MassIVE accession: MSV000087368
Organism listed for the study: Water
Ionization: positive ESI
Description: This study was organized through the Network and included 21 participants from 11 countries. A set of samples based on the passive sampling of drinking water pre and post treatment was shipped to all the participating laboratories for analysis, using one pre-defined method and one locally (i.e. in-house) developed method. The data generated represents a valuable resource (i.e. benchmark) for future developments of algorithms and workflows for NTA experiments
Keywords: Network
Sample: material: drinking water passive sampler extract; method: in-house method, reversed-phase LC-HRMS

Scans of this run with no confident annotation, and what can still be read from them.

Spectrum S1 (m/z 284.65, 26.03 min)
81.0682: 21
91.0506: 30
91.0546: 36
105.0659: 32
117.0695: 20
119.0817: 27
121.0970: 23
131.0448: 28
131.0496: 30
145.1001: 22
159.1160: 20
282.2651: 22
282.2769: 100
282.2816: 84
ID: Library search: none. No confident formula.

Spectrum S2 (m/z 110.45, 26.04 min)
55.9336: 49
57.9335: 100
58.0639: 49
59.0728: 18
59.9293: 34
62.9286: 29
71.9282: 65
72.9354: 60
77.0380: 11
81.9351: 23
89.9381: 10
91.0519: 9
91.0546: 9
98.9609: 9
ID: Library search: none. No confident formula.

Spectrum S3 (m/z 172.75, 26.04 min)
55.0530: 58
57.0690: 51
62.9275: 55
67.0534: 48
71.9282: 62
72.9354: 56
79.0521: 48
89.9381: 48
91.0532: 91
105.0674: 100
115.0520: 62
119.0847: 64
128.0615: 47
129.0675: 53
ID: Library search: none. No confident formula.

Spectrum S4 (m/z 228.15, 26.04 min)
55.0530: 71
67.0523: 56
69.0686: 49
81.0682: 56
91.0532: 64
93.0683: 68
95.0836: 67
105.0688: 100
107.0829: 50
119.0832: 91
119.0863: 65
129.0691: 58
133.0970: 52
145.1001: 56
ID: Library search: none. No confident formula.

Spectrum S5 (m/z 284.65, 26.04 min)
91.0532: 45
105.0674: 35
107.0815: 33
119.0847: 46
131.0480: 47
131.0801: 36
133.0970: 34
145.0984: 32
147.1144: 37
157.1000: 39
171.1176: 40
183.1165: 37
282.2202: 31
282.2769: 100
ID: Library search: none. No confident formula.

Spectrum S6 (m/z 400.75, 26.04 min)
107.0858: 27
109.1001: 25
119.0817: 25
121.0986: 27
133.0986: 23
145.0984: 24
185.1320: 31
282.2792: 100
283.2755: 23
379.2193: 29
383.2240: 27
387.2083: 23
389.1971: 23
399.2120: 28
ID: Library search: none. No confident formula. Low-mass fragments fit 119.0817 C4H11N2O2+, 107.0858 C8H11+.

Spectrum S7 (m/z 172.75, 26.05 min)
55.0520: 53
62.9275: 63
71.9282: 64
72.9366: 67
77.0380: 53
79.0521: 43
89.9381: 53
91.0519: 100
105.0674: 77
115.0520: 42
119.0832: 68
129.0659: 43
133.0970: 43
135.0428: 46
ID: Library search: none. No confident formula.

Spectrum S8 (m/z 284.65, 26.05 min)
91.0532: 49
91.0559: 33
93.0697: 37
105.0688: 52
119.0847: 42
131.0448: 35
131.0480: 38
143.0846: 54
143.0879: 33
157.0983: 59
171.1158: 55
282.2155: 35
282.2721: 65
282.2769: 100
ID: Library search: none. No confident formula.

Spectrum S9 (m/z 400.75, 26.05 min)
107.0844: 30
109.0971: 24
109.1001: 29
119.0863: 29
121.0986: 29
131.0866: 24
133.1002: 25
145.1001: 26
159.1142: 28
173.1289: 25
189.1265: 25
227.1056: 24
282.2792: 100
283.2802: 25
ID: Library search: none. No confident formula. Low-mass fragments fit 173.1289 C8H17N2O2+.

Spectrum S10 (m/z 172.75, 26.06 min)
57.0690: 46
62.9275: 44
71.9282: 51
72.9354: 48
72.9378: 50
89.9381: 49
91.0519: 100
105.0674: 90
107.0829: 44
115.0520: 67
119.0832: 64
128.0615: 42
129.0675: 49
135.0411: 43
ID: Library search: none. No confident formula.

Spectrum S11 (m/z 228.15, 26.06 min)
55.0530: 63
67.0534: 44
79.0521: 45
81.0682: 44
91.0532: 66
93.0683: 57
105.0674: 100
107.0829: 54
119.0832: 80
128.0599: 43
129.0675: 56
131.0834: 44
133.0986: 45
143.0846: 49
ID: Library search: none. No confident formula.

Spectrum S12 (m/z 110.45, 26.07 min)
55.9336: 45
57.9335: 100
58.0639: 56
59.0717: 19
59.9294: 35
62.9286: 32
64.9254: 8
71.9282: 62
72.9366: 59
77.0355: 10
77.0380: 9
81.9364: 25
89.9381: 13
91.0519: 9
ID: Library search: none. No confident formula.

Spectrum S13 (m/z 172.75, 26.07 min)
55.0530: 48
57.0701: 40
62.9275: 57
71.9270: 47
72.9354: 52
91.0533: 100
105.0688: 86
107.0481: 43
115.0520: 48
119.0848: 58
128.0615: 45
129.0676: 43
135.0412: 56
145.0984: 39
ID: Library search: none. No confident formula.

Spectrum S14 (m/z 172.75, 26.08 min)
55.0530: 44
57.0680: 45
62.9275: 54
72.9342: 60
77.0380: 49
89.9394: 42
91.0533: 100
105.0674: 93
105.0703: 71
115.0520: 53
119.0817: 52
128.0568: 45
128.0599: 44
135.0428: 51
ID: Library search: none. No confident formula.

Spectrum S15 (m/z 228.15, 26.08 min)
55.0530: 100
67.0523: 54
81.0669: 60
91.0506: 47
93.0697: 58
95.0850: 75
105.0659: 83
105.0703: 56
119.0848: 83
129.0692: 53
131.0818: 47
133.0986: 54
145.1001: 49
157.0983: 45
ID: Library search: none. No confident formula. Low-mass fragments fit 105.0703 C8H9+, 93.0697 C7H9+.

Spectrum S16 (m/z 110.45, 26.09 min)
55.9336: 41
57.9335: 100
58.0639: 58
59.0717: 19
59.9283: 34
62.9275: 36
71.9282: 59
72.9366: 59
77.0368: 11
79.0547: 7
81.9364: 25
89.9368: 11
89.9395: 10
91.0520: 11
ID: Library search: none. No confident formula.

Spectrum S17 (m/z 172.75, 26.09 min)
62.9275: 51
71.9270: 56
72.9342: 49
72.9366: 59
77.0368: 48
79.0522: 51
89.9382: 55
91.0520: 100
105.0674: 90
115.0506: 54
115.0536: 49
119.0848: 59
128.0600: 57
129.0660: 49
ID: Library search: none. No confident formula.

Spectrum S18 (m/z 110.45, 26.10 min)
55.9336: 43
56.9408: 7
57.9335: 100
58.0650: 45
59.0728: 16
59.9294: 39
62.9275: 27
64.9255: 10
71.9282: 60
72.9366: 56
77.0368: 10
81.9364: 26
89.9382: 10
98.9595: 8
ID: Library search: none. No confident formula.

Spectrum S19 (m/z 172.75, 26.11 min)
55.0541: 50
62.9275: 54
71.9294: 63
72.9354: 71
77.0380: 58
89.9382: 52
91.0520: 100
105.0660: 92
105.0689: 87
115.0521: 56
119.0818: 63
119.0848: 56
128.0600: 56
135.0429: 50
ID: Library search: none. No confident formula.

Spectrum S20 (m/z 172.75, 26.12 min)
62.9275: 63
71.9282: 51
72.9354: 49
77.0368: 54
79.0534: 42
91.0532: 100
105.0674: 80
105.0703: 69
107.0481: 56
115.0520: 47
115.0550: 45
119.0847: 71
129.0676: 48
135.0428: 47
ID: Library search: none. No confident formula.

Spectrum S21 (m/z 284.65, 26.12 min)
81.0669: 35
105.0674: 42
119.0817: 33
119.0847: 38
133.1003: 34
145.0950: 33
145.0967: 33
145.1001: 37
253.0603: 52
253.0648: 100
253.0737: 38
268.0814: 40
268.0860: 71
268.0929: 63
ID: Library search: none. No confident formula.

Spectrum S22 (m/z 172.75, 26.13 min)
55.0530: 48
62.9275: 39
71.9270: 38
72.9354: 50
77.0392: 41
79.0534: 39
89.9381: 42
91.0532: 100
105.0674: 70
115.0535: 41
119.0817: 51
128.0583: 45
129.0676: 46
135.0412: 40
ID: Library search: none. No confident formula.

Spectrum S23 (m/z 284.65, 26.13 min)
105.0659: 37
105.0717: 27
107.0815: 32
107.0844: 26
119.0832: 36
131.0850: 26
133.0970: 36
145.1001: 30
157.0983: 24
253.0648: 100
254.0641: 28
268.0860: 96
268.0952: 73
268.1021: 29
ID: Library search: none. No confident formula.

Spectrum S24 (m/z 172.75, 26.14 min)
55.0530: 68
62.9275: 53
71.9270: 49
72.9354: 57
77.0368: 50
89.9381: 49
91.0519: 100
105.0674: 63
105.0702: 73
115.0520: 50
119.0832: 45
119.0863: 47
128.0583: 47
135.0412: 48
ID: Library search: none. No confident formula.

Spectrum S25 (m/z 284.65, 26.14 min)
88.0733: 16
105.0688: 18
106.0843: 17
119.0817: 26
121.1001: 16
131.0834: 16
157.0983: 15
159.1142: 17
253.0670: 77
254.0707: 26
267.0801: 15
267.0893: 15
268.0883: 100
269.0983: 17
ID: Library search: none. No confident formula.

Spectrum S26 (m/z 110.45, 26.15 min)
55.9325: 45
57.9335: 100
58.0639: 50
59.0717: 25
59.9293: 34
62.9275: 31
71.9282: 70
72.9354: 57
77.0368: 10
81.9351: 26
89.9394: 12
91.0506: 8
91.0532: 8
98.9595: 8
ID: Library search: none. No confident formula.

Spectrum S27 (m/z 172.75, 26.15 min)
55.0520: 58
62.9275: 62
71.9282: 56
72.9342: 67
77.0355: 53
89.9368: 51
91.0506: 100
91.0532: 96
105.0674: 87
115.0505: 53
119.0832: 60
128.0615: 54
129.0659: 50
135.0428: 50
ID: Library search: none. No confident formula.

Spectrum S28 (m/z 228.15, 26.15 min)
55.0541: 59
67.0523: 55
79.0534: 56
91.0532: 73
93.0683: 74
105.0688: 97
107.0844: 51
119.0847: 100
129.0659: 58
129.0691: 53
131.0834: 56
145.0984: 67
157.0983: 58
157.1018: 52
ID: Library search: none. No confident formula. Low-mass fragments fit 55.0541 C4H7+.

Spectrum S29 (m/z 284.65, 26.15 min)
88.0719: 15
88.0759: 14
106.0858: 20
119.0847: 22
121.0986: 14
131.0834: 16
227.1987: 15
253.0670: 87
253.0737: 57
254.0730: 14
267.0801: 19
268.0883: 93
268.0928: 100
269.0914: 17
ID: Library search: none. No confident formula.
